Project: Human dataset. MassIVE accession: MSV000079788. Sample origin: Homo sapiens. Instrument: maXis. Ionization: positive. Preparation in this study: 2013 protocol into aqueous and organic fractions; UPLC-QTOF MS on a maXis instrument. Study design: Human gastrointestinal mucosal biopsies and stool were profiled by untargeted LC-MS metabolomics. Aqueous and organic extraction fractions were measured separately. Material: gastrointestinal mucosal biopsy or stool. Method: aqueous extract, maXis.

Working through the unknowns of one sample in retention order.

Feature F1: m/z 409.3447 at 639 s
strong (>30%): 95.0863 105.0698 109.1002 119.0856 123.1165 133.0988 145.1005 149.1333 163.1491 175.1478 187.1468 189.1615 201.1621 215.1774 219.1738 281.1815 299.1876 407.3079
Tentative composition C29H45O+.

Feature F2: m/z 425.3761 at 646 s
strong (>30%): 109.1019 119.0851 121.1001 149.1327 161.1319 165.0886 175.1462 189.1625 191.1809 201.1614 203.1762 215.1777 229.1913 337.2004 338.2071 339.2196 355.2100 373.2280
Ion formula C30H49O+; adduct and structure open. Some main peaks are unassigned, so the spectrum may be mixed.

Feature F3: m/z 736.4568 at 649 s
strong (>30%): 165.0906 [C10H13O2+] 179.0466 308.0904
medium (5-30%): 142.0366 162.0198 180.0466 [C9H10NOS+] 233.0576 [C8H13N2O4S+] 291.0618 [C13H11N2O6+] 309.0952 321.2363 377.2668 395.3107 410.3155 [C26H40N3O+] 437.3071 439.3165 [C24H43N2O5+] 440.3040 [C21H46NO6S+] 733.4858 734.5436
C39H66N3O8S+; most likely C39H65N3O8S as [M+H]+. No structure assigned. A better scan would help confirm this.

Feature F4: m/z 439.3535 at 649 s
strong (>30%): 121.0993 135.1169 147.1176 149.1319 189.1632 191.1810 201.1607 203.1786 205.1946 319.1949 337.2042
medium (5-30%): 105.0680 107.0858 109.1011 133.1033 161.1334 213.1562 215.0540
Tentative composition C30H47O2+.

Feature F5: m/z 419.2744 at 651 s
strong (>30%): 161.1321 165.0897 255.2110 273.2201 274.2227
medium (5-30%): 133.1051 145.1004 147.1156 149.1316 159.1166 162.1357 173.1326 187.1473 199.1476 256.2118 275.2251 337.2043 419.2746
Low-mass fragments fit 173.1326 C13H17+, 161.1321 C12H17+, 159.1166 C12H15+, 149.1316 C11H17+, 145.1004 C11H13+.

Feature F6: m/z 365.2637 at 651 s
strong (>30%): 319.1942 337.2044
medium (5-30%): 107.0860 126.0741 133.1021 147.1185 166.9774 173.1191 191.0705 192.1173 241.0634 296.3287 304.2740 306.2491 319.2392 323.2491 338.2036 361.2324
Low-mass fragments fit 107.0860 C8H11+.

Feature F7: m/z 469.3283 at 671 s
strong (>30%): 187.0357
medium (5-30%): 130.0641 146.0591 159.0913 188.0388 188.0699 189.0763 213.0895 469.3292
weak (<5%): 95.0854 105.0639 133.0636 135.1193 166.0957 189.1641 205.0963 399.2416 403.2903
Low-mass fragments fit 159.0913 C10H11N2+, 130.0641 C9H8N+.

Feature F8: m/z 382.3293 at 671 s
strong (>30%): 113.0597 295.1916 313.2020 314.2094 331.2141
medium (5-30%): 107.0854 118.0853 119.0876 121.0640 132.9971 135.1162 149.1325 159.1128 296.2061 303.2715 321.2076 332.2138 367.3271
Tentative composition C23H44NO3+. Some main peaks are unassigned, so the spectrum may be mixed.

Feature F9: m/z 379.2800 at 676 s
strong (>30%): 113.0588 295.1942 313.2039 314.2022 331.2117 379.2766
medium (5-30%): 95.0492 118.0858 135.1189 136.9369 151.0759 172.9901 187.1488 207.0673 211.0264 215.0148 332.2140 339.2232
Low-mass fragments fit 151.0759 C9H11O2+, 118.0858 C5H12NO2+, 95.0492 C6H7O+.

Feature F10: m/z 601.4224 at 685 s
strong (>30%): 221.1519 321.2081 [C22H27NO+•] 339.2190 [C22H29NO2+•]
medium (5-30%): 133.1009 [C10H13+] 159.1174 [C12H15+] 163.1127 165.0901 [C10H13O2+] 203.1420 [C14H19O+] 222.1557 287.1985 319.1928 [C22H25NO+•] 322.2111 325.2155 [C22H29O2+] 337.2029 [C22H27NO2+•] 340.2250 352.2368 357.2285 [C19H33O6+] 440.2915
Tentative composition C35H57N2O6+. A better scan would help confirm this.

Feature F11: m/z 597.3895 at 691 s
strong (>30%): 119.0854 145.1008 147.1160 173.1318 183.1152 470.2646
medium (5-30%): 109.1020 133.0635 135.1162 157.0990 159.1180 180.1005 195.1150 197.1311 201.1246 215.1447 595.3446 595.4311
Low-mass fragments fit 173.1318 C13H17+, 147.1160 C11H15+, 145.1008 C11H13+, 135.1162 C10H15+, 119.0854 C9H11+, 109.1020 C8H13+.

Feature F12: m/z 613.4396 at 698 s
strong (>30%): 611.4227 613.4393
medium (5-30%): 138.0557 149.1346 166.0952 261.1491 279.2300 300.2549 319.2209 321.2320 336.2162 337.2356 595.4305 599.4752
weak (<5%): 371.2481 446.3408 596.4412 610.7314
Precursor loses H2O to 595.4305. Low-mass fragments fit 138.0557 C7H8NO2+. Candidate ion formulas, none certain: C33H61N2O8+ 0.48.

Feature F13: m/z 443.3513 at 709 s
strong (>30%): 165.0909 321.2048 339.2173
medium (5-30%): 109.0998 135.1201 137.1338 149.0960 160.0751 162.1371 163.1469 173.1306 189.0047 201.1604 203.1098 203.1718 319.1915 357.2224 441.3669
Ion formula C29H47O3+; adduct and structure open. Some main peaks are unassigned, so the spectrum may be mixed.

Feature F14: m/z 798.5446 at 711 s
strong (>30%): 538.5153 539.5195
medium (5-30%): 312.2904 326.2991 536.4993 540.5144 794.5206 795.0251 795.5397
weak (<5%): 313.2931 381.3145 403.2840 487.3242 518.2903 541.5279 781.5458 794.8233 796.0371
Tentative composition C40H81NO12P+.

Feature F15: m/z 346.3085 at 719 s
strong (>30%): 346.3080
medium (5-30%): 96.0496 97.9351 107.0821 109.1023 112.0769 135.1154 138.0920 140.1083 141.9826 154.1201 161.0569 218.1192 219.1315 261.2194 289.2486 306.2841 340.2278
Tentative composition C23H40NO+. A better scan would help confirm this.

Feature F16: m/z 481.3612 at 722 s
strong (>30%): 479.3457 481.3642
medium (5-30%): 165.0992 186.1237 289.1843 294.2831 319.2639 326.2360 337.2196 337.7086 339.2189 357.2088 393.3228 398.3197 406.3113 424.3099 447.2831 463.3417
Candidate ion formulas, none certain: C27H49N2O5+ 0.14.

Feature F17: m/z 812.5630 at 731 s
strong (>30%): 552.5314 [C35H70NO3+] 553.5363
medium (5-30%): 233.1722 326.3031 [C20H40NO2+] 535.5201 [C39H67+] 551.5190 [C39H67O+] 554.5334 809.5368 810.5203 810.8625
weak (<5%): 184.0687 357.2754 405.2403 532.4907 [C31H66NO5+] 534.5222 [C35H68NO2+] 579.3849 809.0543 810.1950
C41H83NO12P+; most likely C41H82NO12P as [M+H]+. No structure assigned.

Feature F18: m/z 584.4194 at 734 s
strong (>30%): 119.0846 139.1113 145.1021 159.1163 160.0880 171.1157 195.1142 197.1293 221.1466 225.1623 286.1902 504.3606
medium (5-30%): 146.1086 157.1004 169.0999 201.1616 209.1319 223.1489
Low-mass fragments fit 159.1163 C12H15+, 157.1004 C12H13+, 119.0846 C9H11+.

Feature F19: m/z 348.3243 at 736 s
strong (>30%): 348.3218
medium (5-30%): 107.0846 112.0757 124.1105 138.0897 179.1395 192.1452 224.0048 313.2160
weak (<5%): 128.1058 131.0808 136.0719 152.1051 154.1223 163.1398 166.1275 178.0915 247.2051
Low-mass fragments fit 131.0808 C5H11N2O2+, 112.0757 C6H10NO+, 107.0846 C8H11+.

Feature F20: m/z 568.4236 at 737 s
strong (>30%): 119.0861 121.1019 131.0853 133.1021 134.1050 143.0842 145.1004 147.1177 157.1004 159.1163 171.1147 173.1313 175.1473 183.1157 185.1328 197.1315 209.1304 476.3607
Low-mass fragments fit 159.1163 C12H15+, 157.1004 C12H13+, 145.1004 C11H13+, 131.0853 C10H11+, 121.1019 C9H13+, 119.0861 C9H11+.

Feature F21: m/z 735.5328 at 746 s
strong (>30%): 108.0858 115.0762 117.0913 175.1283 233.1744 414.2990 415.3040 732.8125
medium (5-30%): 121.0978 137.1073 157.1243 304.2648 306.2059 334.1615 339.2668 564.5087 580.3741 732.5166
Low-mass fragments fit 137.1073 C8H13N2+, 117.0913 C6H13O2+.

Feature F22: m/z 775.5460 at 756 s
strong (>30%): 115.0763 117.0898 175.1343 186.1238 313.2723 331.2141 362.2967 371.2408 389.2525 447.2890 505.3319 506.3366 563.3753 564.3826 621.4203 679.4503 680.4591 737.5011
Tentative composition C42H80O10P+. A better scan would help confirm this.

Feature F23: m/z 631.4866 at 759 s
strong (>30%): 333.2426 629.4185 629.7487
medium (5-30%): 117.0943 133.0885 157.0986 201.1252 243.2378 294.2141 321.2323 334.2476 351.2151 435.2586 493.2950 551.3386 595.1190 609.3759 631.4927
Tentative composition C37H68NaO6+. A better scan would help confirm this. Some main peaks are unassigned, so the spectrum may be mixed.

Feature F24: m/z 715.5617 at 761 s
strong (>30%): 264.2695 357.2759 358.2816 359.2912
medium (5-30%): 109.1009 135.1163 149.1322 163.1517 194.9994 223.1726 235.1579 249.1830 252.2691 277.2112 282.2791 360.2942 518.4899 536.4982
Low-mass fragments fit 149.1322 C11H17+, 135.1163 C10H15+, 109.1009 C8H13+.

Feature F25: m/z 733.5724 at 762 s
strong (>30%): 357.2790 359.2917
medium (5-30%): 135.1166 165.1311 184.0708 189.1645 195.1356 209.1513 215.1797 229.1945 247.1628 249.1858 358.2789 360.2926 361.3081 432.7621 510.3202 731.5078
Tentative composition C48H77O5+. A better scan would help confirm this.
